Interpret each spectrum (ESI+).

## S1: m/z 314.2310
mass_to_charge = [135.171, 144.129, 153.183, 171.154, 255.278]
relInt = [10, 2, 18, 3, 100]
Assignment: Tentative composition C17H32NO4+. A better scan would help confirm this. Some main peaks are unassigned, so the spectrum may be mixed. Retention time: 642 s.

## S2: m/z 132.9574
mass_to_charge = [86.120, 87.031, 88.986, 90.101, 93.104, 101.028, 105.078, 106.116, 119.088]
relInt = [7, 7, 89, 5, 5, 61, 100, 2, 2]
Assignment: Likely inorganic or metal-containing ion. A better scan would help confirm this. Retention time: 642 s.

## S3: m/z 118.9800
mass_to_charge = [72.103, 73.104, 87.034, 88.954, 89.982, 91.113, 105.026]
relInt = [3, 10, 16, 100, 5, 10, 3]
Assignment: Likely inorganic or metal-containing ion. A better scan would help confirm this. Retention time: 643 s.

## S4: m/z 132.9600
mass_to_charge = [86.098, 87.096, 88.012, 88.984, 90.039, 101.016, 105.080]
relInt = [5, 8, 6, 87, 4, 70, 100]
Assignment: Likely inorganic or metal-containing ion. A better scan would help confirm this. Retention time: 643 s.

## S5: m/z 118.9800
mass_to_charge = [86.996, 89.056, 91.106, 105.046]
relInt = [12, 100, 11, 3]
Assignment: Likely inorganic or metal-containing ion. A better scan would help confirm this. Retention time: 644 s.

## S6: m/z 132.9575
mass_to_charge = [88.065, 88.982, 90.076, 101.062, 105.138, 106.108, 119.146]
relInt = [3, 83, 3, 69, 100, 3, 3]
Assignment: Likely inorganic or metal-containing ion. A better scan would help confirm this. Retention time: 644 s.

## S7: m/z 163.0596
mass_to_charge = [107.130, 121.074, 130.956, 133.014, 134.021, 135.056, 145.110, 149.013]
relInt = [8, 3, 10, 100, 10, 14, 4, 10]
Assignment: Tentative composition C6H11O5+. A better scan would help confirm this. Retention time: 644 s.
Peak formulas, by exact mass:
133.014 C4H5O5+ (loss of C2H6)

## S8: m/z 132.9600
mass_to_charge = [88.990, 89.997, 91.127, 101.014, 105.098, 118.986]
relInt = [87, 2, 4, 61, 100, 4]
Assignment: Likely inorganic or metal-containing ion. A better scan would help confirm this. Retention time: 645 s.

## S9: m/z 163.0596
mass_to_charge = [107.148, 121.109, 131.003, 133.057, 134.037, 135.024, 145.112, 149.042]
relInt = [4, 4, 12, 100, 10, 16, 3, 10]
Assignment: Tentative composition C6H11O5+. A better scan would help confirm this. Some main peaks are unassigned, so the spectrum may be mixed. Retention time: 645 s.

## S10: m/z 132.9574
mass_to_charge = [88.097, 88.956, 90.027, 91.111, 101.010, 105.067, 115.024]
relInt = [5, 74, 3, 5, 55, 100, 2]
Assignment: Likely inorganic or metal-containing ion. A better scan would help confirm this. Retention time: 646 s.

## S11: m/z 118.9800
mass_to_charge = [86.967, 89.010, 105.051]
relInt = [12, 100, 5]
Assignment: Likely inorganic or metal-containing ion. A better scan would help confirm this. Retention time: 646 s.

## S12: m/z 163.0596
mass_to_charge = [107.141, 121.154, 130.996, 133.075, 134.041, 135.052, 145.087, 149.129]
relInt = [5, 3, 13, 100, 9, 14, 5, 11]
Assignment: Tentative composition C6H11O5+. A better scan would help confirm this. Some main peaks are unassigned, so the spectrum may be mixed. Retention time: 646 s.

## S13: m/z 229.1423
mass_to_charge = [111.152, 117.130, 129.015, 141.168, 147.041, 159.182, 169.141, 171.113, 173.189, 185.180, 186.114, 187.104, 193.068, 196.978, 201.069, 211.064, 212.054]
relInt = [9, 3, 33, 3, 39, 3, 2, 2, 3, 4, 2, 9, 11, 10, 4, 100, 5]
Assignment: Tentative composition C12H21O4+. A better scan would help confirm this. Some main peaks are unassigned, so the spectrum may be mixed. Retention time: 646 s.

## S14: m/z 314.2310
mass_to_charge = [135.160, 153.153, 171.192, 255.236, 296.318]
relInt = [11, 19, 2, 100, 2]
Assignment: Tentative composition C17H32NO4+. A better scan would help confirm this. Some main peaks are unassigned, so the spectrum may be mixed. Retention time: 647 s.

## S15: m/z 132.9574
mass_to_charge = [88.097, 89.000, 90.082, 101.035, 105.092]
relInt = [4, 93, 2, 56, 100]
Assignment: Likely inorganic or metal-containing ion. A better scan would help confirm this. Retention time: 647 s.

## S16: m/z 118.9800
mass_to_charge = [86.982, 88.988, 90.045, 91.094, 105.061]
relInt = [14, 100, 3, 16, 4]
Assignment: Likely inorganic or metal-containing ion. A better scan would help confirm this. Retention time: 647 s.

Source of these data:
Source: Homo sapiens
Instrument: LTQ Orbitrap Velos (Thermo Scientific)
Preparation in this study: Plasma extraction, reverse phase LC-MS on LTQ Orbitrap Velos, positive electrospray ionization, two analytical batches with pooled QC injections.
Material: maternal plasma
Data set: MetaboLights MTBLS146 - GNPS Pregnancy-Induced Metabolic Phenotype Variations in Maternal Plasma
Tags: Homo sapiens
